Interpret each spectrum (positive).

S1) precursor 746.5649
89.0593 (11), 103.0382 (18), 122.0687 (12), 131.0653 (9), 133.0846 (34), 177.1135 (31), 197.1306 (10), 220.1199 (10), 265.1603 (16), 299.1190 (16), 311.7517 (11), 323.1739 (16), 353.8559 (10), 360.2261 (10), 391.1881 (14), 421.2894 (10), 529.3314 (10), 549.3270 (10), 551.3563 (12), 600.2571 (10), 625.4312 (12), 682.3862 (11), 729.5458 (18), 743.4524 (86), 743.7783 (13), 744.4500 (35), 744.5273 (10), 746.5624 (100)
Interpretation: Tentative composition C37H80NO13+. A better scan would help confirm this. Elutes at 6.9 min.

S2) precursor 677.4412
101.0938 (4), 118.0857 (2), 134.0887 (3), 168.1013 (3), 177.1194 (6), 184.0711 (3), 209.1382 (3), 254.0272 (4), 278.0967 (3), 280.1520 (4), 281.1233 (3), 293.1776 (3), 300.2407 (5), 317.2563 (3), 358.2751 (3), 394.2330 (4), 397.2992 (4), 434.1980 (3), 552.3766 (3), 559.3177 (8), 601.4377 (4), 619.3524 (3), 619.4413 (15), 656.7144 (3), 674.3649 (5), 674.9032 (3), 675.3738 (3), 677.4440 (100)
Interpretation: Tentative composition C33H66NaO12+. This ion alone may not settle the call. Elutes at 6.9 min.

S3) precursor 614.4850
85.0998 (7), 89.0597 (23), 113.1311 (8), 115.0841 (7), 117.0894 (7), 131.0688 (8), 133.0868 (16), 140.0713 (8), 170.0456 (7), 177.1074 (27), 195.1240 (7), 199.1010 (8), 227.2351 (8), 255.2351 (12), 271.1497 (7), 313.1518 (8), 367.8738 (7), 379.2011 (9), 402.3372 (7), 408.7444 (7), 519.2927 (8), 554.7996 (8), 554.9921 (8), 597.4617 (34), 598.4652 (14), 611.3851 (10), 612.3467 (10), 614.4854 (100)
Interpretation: Ion formula C31H68NO10+; adduct and structure open. A better scan would help confirm this. Elutes at 7.0 min.

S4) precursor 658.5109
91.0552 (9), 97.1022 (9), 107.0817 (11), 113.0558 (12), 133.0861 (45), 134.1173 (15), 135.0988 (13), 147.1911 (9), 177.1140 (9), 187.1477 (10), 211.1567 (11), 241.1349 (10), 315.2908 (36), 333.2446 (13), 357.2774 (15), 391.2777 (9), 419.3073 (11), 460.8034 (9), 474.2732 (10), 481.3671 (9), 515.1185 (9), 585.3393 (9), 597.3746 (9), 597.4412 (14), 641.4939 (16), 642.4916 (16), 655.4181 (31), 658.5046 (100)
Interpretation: Tentative composition C33H72NO11+. Elutes at 7.0 min.

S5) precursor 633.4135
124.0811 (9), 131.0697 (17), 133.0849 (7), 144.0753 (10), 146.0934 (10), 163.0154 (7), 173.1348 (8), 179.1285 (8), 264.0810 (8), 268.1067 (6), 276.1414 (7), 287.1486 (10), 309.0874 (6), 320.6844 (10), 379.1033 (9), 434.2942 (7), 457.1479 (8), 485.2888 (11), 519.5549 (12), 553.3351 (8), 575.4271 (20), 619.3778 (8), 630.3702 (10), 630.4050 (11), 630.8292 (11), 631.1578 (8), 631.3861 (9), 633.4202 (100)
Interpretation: Unknown. Elutes at 7.0 min.

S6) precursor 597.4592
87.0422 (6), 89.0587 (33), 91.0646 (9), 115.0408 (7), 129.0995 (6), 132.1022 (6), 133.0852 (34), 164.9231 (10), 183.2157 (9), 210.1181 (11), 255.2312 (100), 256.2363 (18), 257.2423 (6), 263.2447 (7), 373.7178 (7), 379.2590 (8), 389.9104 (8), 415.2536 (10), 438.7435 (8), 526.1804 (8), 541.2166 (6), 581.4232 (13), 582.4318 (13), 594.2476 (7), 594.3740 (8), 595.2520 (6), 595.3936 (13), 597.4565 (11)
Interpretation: Tentative composition C31H65O10+. A better scan would help confirm this. Elutes at 7.0 min.

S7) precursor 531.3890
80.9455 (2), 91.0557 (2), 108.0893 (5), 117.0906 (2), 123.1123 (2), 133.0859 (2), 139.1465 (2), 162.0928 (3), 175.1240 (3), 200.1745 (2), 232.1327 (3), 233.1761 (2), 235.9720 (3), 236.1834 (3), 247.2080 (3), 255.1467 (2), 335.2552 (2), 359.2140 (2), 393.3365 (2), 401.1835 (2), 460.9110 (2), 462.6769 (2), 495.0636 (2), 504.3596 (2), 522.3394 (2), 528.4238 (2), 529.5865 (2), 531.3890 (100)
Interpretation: Tentative composition C27H56NaO8+. This ion alone may not settle the call. Elutes at 7.0 min.

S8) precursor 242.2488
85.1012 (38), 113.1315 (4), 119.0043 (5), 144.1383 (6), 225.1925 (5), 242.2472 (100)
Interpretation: Tentative composition C15H32NO+. Elutes at 7.1 min.

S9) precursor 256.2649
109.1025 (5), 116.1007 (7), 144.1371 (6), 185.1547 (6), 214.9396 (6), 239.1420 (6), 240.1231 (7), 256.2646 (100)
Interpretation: Ion formula C16H34NO+; adduct and structure open. A better scan would help confirm this. Elutes at 7.1 min.

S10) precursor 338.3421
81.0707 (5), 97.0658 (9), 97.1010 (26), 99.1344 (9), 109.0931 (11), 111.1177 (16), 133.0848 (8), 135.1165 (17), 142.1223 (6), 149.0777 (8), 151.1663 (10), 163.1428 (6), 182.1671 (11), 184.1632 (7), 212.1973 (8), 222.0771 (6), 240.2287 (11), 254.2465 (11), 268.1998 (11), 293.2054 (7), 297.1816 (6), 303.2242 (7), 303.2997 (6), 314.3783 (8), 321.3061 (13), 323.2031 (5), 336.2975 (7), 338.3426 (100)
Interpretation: Tentative composition C22H44NO+. Elutes at 7.2 min.

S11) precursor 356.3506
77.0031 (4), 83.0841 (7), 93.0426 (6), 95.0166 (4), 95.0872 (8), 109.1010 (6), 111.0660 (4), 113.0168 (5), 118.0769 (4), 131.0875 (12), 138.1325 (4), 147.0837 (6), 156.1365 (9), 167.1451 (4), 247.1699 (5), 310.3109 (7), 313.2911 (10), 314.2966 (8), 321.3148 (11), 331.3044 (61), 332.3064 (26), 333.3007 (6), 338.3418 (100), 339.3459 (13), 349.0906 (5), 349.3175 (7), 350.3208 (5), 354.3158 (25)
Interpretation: Tentative composition C22H46NO2+. Much of the strong signal is not assigned to this ion. Elutes at 7.2 min.

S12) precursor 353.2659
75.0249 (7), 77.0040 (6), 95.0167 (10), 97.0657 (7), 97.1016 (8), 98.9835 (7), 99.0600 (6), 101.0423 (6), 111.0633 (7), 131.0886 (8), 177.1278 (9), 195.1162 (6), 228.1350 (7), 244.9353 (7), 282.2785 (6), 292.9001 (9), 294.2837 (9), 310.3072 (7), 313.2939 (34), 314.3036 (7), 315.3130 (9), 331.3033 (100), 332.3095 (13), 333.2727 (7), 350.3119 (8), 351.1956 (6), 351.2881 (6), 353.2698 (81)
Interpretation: By mass alone: 97.1016 C7H13+. Elutes at 7.2 min.

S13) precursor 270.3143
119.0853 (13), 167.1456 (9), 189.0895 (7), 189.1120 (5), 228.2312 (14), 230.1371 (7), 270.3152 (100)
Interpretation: Tentative composition C18H40N+. A better scan would help confirm this. Elutes at 7.3 min.

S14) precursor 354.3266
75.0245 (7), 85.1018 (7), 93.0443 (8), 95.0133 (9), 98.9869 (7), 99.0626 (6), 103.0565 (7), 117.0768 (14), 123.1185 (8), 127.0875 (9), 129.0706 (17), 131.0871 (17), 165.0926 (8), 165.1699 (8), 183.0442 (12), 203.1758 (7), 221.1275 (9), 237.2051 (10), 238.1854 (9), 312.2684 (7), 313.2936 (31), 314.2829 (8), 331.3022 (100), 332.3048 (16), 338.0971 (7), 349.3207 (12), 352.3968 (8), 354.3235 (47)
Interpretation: By mass alone: 129.0706 C10H9+, 95.0133 C5H3O2+, 93.0443 C5H5N2+. Elutes at 7.4 min.

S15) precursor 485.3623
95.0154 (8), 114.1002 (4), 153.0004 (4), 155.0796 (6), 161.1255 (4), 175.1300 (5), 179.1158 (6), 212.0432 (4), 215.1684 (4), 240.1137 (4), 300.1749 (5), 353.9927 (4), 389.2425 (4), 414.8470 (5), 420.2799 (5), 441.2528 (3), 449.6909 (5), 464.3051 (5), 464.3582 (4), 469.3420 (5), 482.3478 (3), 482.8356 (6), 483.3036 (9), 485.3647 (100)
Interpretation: Tentative composition C31H49O4+. A better scan would help confirm this. Elutes at 7.5 min.

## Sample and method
Sample origin: Homo sapiens
MS platform: maXis impact HD
Study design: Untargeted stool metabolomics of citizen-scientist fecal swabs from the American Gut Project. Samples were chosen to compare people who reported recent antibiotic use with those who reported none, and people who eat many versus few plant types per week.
Material: stool (fecal swab)
Method: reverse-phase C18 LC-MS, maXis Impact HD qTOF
Extract: 90% ethanol-water
Title: American Gut Phase 1 - Metabolomics
Keywords: human, stool, fecal, metabolome
